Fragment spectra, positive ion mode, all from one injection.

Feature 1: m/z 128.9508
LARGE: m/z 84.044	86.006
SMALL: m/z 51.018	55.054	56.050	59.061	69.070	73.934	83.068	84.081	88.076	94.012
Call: No formula scored well. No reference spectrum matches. Elutes at 6.3 min.

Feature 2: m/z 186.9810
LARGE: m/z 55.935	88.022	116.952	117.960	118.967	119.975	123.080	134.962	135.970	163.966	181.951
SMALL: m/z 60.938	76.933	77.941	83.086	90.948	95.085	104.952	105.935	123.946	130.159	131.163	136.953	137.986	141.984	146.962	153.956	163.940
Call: Reads as inorganic or metal-containing ion. (p = 0.80). Elutes at 6.4 min.

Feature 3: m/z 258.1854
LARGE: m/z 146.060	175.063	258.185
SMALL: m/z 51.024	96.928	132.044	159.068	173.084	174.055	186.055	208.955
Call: Ion C17H24NO+, likely [M+H]+ of C17H23NO; structure open. Elutes at 6.4 min.

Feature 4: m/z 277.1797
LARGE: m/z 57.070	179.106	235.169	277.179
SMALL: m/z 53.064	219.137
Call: [M+H]+ of C17H24O3; a weak lead is (2,6-ditert-butyl-4-formylphenyl) acetate, CC(=O)Oc1c(C(C)(C)C)cc(C=O)cc1C(C)(C)C or something close to it. (p = 0.51). Elutes at 6.4 min.
Annotated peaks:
  277.179 = precursor
  235.169 = C15H23O2+
  219.137 = C14H19O2+
  179.106 = C11H15O2+
  57.070 = C4H9+
Possible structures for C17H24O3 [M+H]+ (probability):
  0.21 (2,6-ditert-butyl-4-formylphenyl) acetate, CC(=O)Oc1c(C(C)(C)C)cc(C=O)cc1C(C)(C)C
  0.05 (2,4-ditert-butyl-6-formylphenyl) acetate, CC(=O)Oc1c(C=O)cc(C(C)(C)C)cc1C(C)(C)C
  0.03 (3,6-ditert-butyl-2-formylphenyl) acetate, CC(=O)Oc1c(C(C)(C)C)ccc(C(C)(C)C)c1C=O
  0.03 CC(=O)OC=C1C=C(C(C)(C)C)C(=O)C(C(C)(C)C)=C1
  0.68 other

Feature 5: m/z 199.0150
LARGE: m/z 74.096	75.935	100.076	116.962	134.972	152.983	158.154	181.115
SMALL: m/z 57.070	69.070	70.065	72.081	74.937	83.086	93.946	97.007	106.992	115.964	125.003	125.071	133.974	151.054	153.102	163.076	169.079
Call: No formula scored well. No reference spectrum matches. Elutes at 6.4 min.

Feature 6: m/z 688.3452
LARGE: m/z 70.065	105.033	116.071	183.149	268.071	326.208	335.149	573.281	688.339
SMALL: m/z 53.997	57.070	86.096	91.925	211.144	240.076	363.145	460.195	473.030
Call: Ion formula probably C36H46N7O7+. (p = 0.50). Elutes at 6.4 min.
Annotated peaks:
  688.339 = precursor
  573.281 = C31H37N6O5+
  268.071 = C14H10N3O3+
  240.076 = C13H10N3O2+
  211.144 = C11H19N2O2+
  183.149 = C10H19N2O+
  116.071 = C5H10NO2+
  105.033 = C7H5O+
  86.096 = C5H12N+
  70.065 = C4H8N+
  57.070 = C4H9+

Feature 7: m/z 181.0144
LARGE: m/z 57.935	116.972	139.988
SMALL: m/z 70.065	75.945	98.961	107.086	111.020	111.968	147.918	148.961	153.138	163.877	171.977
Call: Reads as inorganic or metal-containing ion. (p = 0.80). Elutes at 6.4 min.

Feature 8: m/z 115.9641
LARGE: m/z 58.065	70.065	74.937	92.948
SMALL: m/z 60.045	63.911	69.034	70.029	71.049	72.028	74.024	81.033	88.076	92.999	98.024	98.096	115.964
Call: No formula scored well. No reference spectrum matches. Elutes at 6.4 min.

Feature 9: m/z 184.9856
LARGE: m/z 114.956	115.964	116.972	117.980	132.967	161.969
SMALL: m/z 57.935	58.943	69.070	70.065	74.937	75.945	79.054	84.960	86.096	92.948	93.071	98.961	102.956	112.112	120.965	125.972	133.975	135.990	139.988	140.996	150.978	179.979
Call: Reads as inorganic or metal-containing ion. (p = 0.80). Elutes at 6.4 min.

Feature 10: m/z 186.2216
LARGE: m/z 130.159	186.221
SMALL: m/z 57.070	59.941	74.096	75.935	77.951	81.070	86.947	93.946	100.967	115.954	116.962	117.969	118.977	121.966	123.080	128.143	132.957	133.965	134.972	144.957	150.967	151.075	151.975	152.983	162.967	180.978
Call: The ion is C12H28N+. Elutes at 6.4 min.

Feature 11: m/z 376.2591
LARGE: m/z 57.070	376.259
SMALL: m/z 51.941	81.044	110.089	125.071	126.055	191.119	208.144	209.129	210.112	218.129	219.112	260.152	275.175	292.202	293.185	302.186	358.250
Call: [M+H]+ of C21H33N3O3, probably CC(C)(C)C(=O)Nc1cc(NC(=O)C(C)(C)C)cc(NC(=O)C(C)(C)C)c1. Class: Benzene and substituted derivatives. (p = 0.75). Elutes at 6.5 min.
Annotated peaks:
  376.259 = precursor
  302.186 = C17H24N3O2+
  293.185 = C16H25N2O3+
  292.202 = C16H26N3O2+ (*Nc1cc(NC(=O)C(C)(C)C)cc(NC(=O)C(C)(C)C)c1)
  275.175 = C16H23N2O2+ (*c1cc(NC(=O)C(C)(C)C)cc(NC(=O)C(C)(C)C)c1)
  219.112 = C12H15N2O2+
  218.129 = C12H16N3O+
  209.129 = C11H17N2O2+
  208.144 = C11H18N3O+
  126.055 = C6H8NO2+
  125.071 = C6H9N2O+
  57.070 = C4H9+ (*C(C)(C)C)
Possible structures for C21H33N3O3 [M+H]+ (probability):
  0.75 CC(C)(C)C(=O)Nc1cc(NC(=O)C(C)(C)C)cc(NC(=O)C(C)(C)C)c1
  0.25 other

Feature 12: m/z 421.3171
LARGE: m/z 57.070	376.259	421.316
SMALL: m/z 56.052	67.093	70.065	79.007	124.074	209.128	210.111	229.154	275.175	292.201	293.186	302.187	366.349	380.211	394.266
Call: Ion formula probably C23H41N4O3+. (p = 0.67). Elutes at 6.5 min.
Annotated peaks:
  421.316 = precursor
  376.259 = C21H34N3O3+
  302.187 = C19H26O3+•
  293.186 = C16H25N2O3+
  209.128 = C11H17N2O2+
  70.065 = C4H8N+
  57.070 = C4H9+

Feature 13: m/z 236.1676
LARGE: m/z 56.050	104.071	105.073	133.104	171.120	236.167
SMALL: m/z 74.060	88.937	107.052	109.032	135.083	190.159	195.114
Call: Formula candidates: C11H26NO2S+ (score 0.85, explains 83%). Top candidate: [M+H]+ of C11H25NO2S. If C11H26NO2S+: assigned ions: 171.120 C10H19S+, 135.083 C6H15OS+, 133.104 C7H17S+, 109.032 C3H9O2S+, 107.052 C4H11OS+, 104.071 C4H10NO2+, 74.060 C3H8NO+, 56.050 C3H6N+. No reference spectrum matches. Elutes at 6.5 min.

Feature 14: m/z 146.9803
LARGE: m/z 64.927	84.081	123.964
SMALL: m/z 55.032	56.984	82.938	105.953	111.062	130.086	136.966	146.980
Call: Reads as inorganic or metal-containing ion. (p = 0.80). Elutes at 6.5 min.

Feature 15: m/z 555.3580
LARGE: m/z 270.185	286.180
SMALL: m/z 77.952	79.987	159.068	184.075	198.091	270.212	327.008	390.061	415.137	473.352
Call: Formula candidates: C36H47N2O3+ (score 0.41, explains 63%). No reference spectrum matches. Elutes at 6.5 min.

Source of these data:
Organism: Pseudomonas aeruginosa
MS platform: Q Exactive
Study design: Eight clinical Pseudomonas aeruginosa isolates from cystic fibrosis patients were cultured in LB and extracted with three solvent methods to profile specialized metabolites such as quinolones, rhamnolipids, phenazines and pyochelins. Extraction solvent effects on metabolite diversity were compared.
Material: culture
Medium: Lysogeny Broth (LB)
Health: cystic fibrosis clinical isolate
Strain: isolate VVP77
Extract: ethanol
Data set: P aeruginosa specialized metabolome
